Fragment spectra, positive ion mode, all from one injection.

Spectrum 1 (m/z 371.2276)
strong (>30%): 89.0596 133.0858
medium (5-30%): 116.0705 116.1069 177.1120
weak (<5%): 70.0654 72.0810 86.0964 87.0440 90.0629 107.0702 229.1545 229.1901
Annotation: Likely Octaethylene glycol, OCCOCCOCCOCCOCCOCCOCCOCCO (C16H34O9, [M+H]+). Likely class: Organooxygen compounds. Elutes at 2.3 min.
Peak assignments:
- 87.0440 C4H7O2+
- 89.0596 C4H9O2+ from *CCOCCO
- 177.1120 C8H17O4+ from *CCOCCOCCOCCO
Ranked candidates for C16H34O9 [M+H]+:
- Octaethylene glycol, OCCOCCOCCOCCOCCOCCOCCOCCO (90%)
- none of these (10%)

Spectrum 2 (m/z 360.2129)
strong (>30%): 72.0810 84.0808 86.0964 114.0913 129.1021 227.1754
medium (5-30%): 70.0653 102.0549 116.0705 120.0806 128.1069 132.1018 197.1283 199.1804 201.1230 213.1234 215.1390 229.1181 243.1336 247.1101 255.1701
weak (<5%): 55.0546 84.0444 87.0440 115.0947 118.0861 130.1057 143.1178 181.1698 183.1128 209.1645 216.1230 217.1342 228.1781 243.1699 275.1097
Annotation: C16H30N3O6+; most likely C16H29N3O6 as [M+H]+. No structure assigned. A better scan would help confirm this. Elutes at 2.3 min.
Peak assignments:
- 70.0653 C4H8N+
- 72.0810 C4H10N+
- 84.0808 C5H10N+
- 86.0964 C5H12N+
- 102.0549 C4H8NO2+
- 114.0913 C6H12NO+
- 116.0705 C5H10NO2+
- 120.0806 C8H10N+
- 128.1069 C7H14NO+
- 129.1021 C6H13N2O+
- 132.1018 C6H14NO2+
- 143.1178 C7H15N2O+
- 181.1698 C11H21N2+
- 183.1128 C9H15N2O2+
- 197.1283 C10H17N2O2+
- 199.1804 C11H23N2O+
- 201.1230 C9H17N2O3+
- 213.1234 C10H17N2O3+
- 215.1390 C10H19N2O3+
- 217.1342 C13H17N2O+
- 227.1754 C12H23N2O2+
- 229.1181 C10H17N2O4+
- 243.1336 C11H19N2O4+
- 243.1699 C12H23N2O3+
- 255.1701 C13H23N2O3+
Ranked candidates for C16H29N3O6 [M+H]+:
- Glu-Ile-Val, CCC(C)C(NC(=O)C(N)CCC(=O)O)C(=O)NC(C(=O)O)C(C)C (28%)
- Glu-Leu-Val, CC(C)CC(NC(=O)C(N)CCC(=O)O)C(=O)NC(C(=O)O)C(C)C (7%)
- none of these (65%)

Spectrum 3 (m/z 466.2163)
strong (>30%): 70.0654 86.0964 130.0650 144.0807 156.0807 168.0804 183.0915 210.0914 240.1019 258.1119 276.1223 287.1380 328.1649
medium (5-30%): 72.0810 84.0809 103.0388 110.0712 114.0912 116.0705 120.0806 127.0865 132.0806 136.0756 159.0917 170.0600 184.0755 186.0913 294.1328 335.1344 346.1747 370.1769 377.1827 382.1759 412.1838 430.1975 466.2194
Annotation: C22H32N3O8+; most likely C22H31N3O8 as [M+H]+. No structure assigned. A better scan would help confirm this. Elutes at 2.3 min.
Peak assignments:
- 70.0654 C4H8N+
- 72.0810 C4H10N+
- 84.0809 C5H10N+
- 86.0964 C5H12N+
- 103.0388 C4H7O3+
- 110.0712 C5H8N3+
- 114.0912 C6H12NO+
- 116.0705 C5H10NO2+
- 120.0806 C8H10N+
- 127.0865 C6H11N2O+
- 130.0650 C9H8N+
- 132.0806 C9H10N+
- 136.0756 C8H10NO+
- 144.0807 C10H10N+
- 156.0807 C11H10N+
- 159.0917 C10H11N2+
- 168.0804 C12H10N+
- 170.0600 C11H8NO+
- 183.0915 C12H11N2+
- 184.0755 C12H10NO+
- 186.0913 C12H12NO+
- 210.0914 C14H12NO+
- 240.1019 C15H14NO2+
- 258.1119 C15H16NO3+
- 276.1223 C15H18NO4+
- 287.1380 C16H19N2O3+
- 294.1328 C15H20NO5+
- 328.1649 C18H22N3O3+
- 335.1344 C17H21NO6+•
- 346.1747 C18H24N3O4+
- 370.1769 C20H24N3O4+ (C2H8O4 lost)
- 377.1827 C20H27NO6+•
- 382.1759 C21H24N3O4+ (CH8O4 lost)
- 412.1838 C19H28N2O8+•
- 430.1975 C22H28N3O6+ (2 H2O lost)
- 466.2194 precursor

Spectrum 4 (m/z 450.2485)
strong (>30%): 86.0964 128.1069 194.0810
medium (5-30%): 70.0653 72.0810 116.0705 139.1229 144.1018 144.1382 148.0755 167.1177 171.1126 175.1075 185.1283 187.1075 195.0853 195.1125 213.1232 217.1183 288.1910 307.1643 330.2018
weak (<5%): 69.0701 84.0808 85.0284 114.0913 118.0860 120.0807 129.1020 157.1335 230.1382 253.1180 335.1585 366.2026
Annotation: Fragments with one fitting formula: 144.1382 C8H18NO+, 144.1018 C7H14NO2+, 139.1229 C8H15N2+, 116.0705 C5H10NO2+, 86.0964 C5H12N+, 72.0810 C4H10N+, 70.0653 C4H8N+. Formula: undetermined. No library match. Elutes at 2.3 min.

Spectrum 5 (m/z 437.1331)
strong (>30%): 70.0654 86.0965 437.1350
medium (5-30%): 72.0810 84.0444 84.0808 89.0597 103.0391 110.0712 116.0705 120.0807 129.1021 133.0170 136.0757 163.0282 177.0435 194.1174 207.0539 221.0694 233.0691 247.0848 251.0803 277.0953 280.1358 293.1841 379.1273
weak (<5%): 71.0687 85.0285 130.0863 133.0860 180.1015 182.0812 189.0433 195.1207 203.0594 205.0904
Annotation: Fragments with one fitting formula: 136.0757 C8H10NO+, 130.0863 C6H12NO2+, 120.0807 C8H10N+, 116.0705 C5H10NO2+, 110.0712 C5H8N3+, 103.0391 C4H7O3+, 89.0597 C4H9O2+, 86.0965 C5H12N+, 85.0285 C4H5O2+, 84.0808 C5H10N+, 84.0444 C4H6NO+, 72.0810 C4H10N+, 70.0654 C4H8N+. Tentative formulas, best first: C15H25N4O9S+ (97% of fragment height). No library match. Elutes at 2.3 min.

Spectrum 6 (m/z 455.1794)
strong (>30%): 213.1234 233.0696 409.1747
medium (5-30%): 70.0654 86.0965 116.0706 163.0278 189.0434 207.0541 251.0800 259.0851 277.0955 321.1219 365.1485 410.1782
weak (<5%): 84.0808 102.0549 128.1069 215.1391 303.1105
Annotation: Likely metal adduct ion. Elutes at 2.4 min.

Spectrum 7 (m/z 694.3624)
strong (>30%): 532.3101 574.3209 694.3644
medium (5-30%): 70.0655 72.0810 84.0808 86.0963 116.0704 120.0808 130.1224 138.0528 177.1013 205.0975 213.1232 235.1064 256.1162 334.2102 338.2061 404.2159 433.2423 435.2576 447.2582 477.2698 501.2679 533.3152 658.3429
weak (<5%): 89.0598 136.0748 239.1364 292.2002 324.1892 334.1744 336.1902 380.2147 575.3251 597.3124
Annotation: C31H53N5NaO11+; most likely C31H53N5O11 as [M+Na]+. No structure assigned. Elutes at 2.4 min.
Peak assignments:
- 70.0655 C4H8N+
- 72.0810 C4H10N+
- 84.0808 C5H10N+
- 86.0963 C5H12N+
- 89.0598 C4H9O2+
- 116.0704 C5H10NO2+
- 120.0808 C8H10N+
- 130.1224 C7H16NO+
- 136.0748 C8H10NO+
- 138.0528 C5H9NNaO2+
- 177.1013 C10H13N2O+
- 205.0975 C11H13N2O2+
- 213.1232 C10H17N2O3+
- 239.1364 C10H20N2NaO3+
- 334.2102 C16H29N3NaO3+
- 532.3101 C25H43N5NaO6+
- 694.3644 precursor

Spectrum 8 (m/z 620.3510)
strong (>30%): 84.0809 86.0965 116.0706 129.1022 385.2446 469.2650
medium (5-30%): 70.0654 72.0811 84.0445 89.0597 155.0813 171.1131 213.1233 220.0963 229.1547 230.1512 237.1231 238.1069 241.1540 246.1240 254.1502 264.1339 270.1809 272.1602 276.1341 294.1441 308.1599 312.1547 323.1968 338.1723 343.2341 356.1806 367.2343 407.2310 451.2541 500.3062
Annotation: Fragments with one fitting formula: 129.1022 C6H13N2O+, 116.0706 C5H10NO2+, 89.0597 C4H9O2+, 86.0965 C5H12N+, 84.0809 C5H10N+, 84.0445 C4H6NO+, 72.0811 C4H10N+, 70.0654 C4H8N+. Formula: undetermined. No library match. Elutes at 2.4 min.

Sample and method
Source: Homo sapiens
MS platform: Q Exactive
Study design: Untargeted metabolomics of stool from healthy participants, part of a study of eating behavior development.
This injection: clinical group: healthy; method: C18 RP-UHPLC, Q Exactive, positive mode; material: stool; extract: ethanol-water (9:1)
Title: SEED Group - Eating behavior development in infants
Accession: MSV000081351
